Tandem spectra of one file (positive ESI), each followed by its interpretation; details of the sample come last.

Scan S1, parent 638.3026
81.0702   3; 87.0442   20 (C4H7O2+); 89.0598   3; 104.1070   4; 105.0701   3
107.0857   4; 109.1009   4; 123.0806   3; 131.0856   4; 149.0237   9 (C8H5O3+)
155.0704   100 (C8H11O3+); 171.0654   8 (C8H11O4+); 173.0813   18 (C8H13O4+); 184.0736   4; 191.0917   4 (C8H15O5+)
207.0657   9 (C11H11O4+); 208.0693   4; 241.1084   13; 259.1169   21 (C12H19O6+); 277.1266   3
345.1550   14 (C16H25O8+); 447.3471   4
Interpretation: Likely CC(O)CC(=O)OC(C)CC(=O)OC(C)CC(=O)OC(C)CC(=O)OC(C)CC(=O)OC(C)CC(=O)OC(C)CC(=O)O (C28H44O15, [M+NH4]+). Class: Carboxylic acids and derivatives. Confidence 0.72. Elutes at 8.8 min.
Chance of each structure for C28H44O15 [M+NH4]+: CC(O)CC(=O)OC(C)CC(=O)OC(C)CC(=O)OC(C)CC(=O)OC(C)CC(=O)OC(C)CC(=O)OC(C)CC(=O)O (72%); none of these (28%)

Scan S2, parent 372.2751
89.0598   72; 93.0699   11 (C7H9+); 107.0492   7 (C7H7O+); 111.1170   11 (C8H15+); 121.0649   83 (C8H9O+)
133.0649   17 (C9H9O+); 133.0860   76; 135.0805   12 (C9H11O+); 139.0755   6 (C8H11O2+); 147.0805   13 (C10H11O+)
149.0963   14 (C10H13O+); 161.0962   10 (C11H13O+); 165.0912   47 (C10H13O2+); 175.1119   20 (C12H15O+); 205.0994   22
219.1380   13; 227.1280   50 (C12H19O4+); 239.1279   7; 253.1436   26; 267.1591   46
281.1747   100; 337.2373   48 (C20H33O4+ (loss of H2O + NH3))
Interpretation: C20H38NO5+; most likely C20H34O5 as [M+NH4]+. No structure assigned. Confidence 0.97. Elutes at 8.7 min.

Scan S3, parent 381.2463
79.0545   9 (C6H7+); 81.0701   14 (C6H9+); 91.0543   5 (C7H7+); 93.0700   16 (C7H9+); 95.0856   10 (C7H11+)
97.0649   5 (C6H9O+); 105.0700   11 (C8H9+); 107.0856   8 (C8H11+); 109.0649   5 (C7H9O+); 119.0857   6 (C9H11+)
121.0649   7 (C8H9O+); 121.1013   12 (C9H13+); 126.0220   20; 131.0855   5 (C10H11+); 133.1012   8 (C10H13+)
139.1118   5 (C9H15O+); 145.1014   5 (C11H13+); 147.0805   6 (C10H11O+); 161.1327   5 (C12H17+); 177.1275   12 (C12H17O+)
205.1589   7 (C14H21O+); 381.2465   100 (precursor)
Interpretation: Best ion formula, uncertain: C22H37O3S+. This ion alone may not settle the call. Confidence 0.64. Elutes at 8.5 min.

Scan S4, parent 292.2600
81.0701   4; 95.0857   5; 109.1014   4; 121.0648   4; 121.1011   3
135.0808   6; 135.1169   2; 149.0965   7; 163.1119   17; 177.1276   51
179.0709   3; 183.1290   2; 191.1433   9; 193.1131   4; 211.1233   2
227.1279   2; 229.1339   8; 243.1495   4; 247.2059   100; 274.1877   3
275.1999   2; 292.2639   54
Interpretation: No confident formula. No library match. Elutes at 9.1 min.

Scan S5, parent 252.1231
81.0700   5 (C6H9+); 93.0700   1; 95.0856   6 (C7H11+); 96.0888   1; 105.0698   1
109.1011   6 (C8H13+); 120.0888   2; 123.1169   2; 131.0857   1; 132.0893   1
133.1012   1; 146.0681   2; 150.0547   2; 160.1211   2; 175.1116   2
178.0501   4 (C9H8NO3+ (loss of C4H10O)); 196.0607   86 (C9H10NO4+ (loss of C4H8)); 217.1594   4; 220.1384   2; 224.0921   87 (C11H14NO4+ (loss of C2H4))
234.1565   4; 252.1235   100 (precursor)
Interpretation: Likely CCOC(=O)c1cc(C(=O)OCC)c(C)nc1C (C13H17NO4, [M+H]+). Class: Pyridines and derivatives. Confidence 0.71. Elutes at 9.0 min.
Chance of each structure for C13H17NO4 [M+H]+: CCOC(=O)c1cc(C(=O)OCC)c(C)nc1C (71%); diethyl 2-ethylpyridine-3,5-dicarboxylate, CCOC(=O)c1cnc(CC)c(C(=O)OCC)c1 (8%); none of these (21%)

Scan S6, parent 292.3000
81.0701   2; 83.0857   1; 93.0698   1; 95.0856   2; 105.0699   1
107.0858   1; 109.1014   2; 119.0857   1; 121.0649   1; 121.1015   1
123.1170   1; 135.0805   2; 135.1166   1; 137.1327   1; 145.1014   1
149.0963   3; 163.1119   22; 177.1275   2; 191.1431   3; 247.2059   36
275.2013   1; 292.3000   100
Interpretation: Small ions: 95.0856 C7H11+, 81.0701 C6H9+. No confident formula. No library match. Elutes at 9.2 min.

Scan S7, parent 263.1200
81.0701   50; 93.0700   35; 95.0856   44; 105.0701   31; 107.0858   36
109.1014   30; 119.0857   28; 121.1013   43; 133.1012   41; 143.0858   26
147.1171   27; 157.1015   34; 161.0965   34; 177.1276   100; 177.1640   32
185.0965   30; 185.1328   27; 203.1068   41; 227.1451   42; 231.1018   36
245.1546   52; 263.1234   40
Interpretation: Small ions: 157.1015 C12H13+, 147.1171 C11H15+, 143.0858 C11H11+, 133.1012 C10H13+, 121.1013 C9H13+, 119.0857 C9H11+, 109.1014 C8H13+, 107.0858 C8H11+, 105.0701 C8H9+, 95.0856 C7H11+, 93.0700 C7H9+, 81.0701 C6H9+. No confident formula. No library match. Elutes at 8.8 min.

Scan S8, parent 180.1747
79.0545   5 (C6H7+); 81.0700   8 (C6H9+ (loss of C6H13N)); 82.0652   3 (C5H8N+ (loss of C7H14)); 83.0855   2 (C6H11+ (loss of C6H11N)); 84.0809   3 (C5H10N+ (loss of C7H12))
93.0699   5 (C7H9+ (loss of C5H13N)); 95.0856   7 (C7H11+ (loss of C5H11N)); 96.0808   5 (C6H10N+ (loss of C6H12)); 97.1013   3 (C7H13+ (loss of C5H9N)); 97.9914   15
98.0963   2 (C6H12N+ (loss of C6H10)); 107.0857   6 (C8H11+ (loss of C4H11N)); 109.1015   4 (C8H13+ (loss of C4H9N)); 110.0966   4 (C7H12N+ (loss of C5H10)); 116.0020   8
121.1012   5 (C9H13+ (loss of C3H9N)); 124.1123   3 (C8H14N+ (loss of C4H8)); 135.1169   1 (C10H15+ (loss of C2H7N)); 138.1277   3 (C9H16N+ (loss of C3H6)); 152.0794   2
163.1485   7 (C12H19+ (loss of NH3)); 180.1749   100 (precursor)
Interpretation: The ion is C12H22N+. Possibly formed in the source. Confidence 0.99. Elutes at 9.1 min.

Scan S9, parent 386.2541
87.0442   37 (C4H7O2+); 89.0598   3; 114.0550   1; 121.0648   34 (C8H9O+); 133.0860   4
161.0958   1; 163.0755   12 (C10H11O2+); 177.1275   56 (C12H17O+ from *Cc1cc(C)c(O)c(C(C)(C)C)c1); 207.1017   100 (C12H15O3+); 219.1381   3
263.1641   19; 313.1642   15 (C16H25O6+ from *c1cc(CCC(=O)OCCOCCOCCO)cc(C)c1O)
Interpretation: Likely Cc1cc(CCC(=O)OCCOCCOCCO)cc(C(C)(C)C)c1O (C20H32O6, [M+NH4]+). Class: Benzene and substituted derivatives. Confidence 0.80. Elutes at 8.8 min.
Chance of each structure for C20H32O6 [M+NH4]+: Cc1cc(CCC(=O)OCCOCCOCCO)cc(C(C)(C)C)c1O (80%); none of these (20%)

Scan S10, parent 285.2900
81.0701   3; 83.0857   2; 86.0965   2; 91.0544   2; 93.0699   3
95.0857   5 (C7H11+); 105.0700   3; 107.0857   3; 109.1011   4 (C8H13+); 119.0857   3
121.1013   2; 123.0439   3; 133.1013   3; 147.1170   3; 161.1330   2
175.1114   2; 183.1743   2; 207.1358   2; 235.1327   3; 240.2324   100 (C15H30NO+ (loss of C2H7N))
253.1434   3; 285.2876   54 (precursor)
Interpretation: [M+H]+ of C17H36N2O; probably N-[3-(Dimethylamino)propyl]dodecanamide, CCCCCCCCCCCC(=O)NCCCN(C)C or a near isomer. Confidence 0.75. Elutes at 8.6 min.
Chance of each structure for C17H36N2O [M+H]+: N-[3-(Dimethylamino)propyl]dodecanamide, CCCCCCCCCCCC(=O)NCCCN(C)C (75%); none of these (25%)

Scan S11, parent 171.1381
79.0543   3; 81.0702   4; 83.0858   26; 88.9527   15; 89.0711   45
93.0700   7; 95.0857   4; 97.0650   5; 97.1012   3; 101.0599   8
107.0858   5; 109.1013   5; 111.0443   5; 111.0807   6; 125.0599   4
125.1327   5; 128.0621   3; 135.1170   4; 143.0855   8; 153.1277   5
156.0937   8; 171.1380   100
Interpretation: C10H19O2+; most likely C10H18O2 as [M+H]+. No structure assigned. Elutes at 8.7 min.

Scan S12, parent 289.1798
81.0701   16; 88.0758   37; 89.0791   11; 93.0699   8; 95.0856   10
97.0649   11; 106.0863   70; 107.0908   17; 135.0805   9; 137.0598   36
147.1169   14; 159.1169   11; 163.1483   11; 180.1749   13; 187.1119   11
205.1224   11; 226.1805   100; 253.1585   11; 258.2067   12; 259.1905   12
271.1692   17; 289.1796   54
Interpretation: Best ion formula, uncertain: C18H25O3+. Elutes at 9.1 min.

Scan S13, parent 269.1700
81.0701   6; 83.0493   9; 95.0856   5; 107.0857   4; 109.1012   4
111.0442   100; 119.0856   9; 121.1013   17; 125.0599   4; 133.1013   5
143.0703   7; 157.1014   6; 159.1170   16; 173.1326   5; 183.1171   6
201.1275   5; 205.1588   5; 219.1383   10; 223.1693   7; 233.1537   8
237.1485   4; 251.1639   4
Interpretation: Small ions: 133.1013 C10H13+, 121.1013 C9H13+, 119.0856 C9H11+, 95.0856 C7H11+, 83.0493 C5H7O+, 81.0701 C6H9+. No confident formula. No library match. Elutes at 8.6 min.

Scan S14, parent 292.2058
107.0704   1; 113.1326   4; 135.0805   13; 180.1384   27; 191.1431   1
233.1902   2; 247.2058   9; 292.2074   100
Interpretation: Small ions: 113.1326 C8H17+. No confident formula. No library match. Elutes at 8.7 min.

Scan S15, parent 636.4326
87.0443   27 (C4H7O2+); 89.0599   80 (C4H9O2+); 113.0234   35 (C5H5O3+); 121.0649   10 (C8H9O+); 133.0649   28 (C9H9O+)
133.0861   62 (C6H13O3+); 147.0806   21 (C10H11O+); 149.0235   70 (C8H5O3+); 161.0960   18 (C11H13O+); 171.0654   98 (C8H11O4+)
175.1114   29 (C12H15O+); 177.1129   19 (C8H17O4+); 189.0761   24 (C8H13O5+); 207.0655   100 (C11H11O4+); 219.1381   17 (C14H19O2+)
231.1752   15 (C16H23O+); 247.1182   15 (C11H19O6+); 265.1061   16; 275.2003   16 (C18H27O2+); 447.3476   9
545.3328   15; 601.3919   12
Interpretation: C32H62NO11+; most likely C32H58O11 as [M+NH4]+. No structure assigned. This scan alone may not settle the call. Confidence 0.91. Elutes at 9.0 min.

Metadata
Source given for the study: environmental samples
Acquired on: Q Exactive
Material: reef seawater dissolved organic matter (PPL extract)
Extract: solid-phase extraction (PPL)
Setting: coral reef, Moorea
Title: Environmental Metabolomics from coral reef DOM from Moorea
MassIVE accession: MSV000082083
